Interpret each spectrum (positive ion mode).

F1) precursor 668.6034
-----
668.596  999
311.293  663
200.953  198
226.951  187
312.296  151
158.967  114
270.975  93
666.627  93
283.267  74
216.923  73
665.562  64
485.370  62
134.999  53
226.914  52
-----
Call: Likely inorganic or metal-containing ion. Estimated probability 0.80. tR 10.7 min.

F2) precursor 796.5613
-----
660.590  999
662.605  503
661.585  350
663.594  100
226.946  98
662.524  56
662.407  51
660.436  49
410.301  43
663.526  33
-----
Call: Ion formula probably C45H81NO8P+. tR 11.0 min.

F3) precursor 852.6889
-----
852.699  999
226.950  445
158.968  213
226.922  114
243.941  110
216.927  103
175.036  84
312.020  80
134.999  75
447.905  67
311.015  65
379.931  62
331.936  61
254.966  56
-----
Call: Ion formula probably C47H96N3NaO6P+. This ion alone may not settle the call. tR 10.8 min.

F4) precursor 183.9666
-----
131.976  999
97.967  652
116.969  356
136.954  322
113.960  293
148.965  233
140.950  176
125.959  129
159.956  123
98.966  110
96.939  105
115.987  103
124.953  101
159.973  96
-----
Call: Neutral losses: C3H2O3 to 97.967. tR 12.8 min.

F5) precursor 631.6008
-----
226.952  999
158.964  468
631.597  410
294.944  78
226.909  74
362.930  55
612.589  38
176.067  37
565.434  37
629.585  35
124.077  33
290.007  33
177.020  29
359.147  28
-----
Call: Ion formula probably C42H79O3+. This ion alone may not settle the call. Much of the strong signal is not assigned to this ion. tR 10.5 min.

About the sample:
Source given for the study: animalia
Instrument: maXis
Preparation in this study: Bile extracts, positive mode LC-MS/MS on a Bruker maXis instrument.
Material: bile
Method: positive mode LC-MS/MS, maXis
Dataset: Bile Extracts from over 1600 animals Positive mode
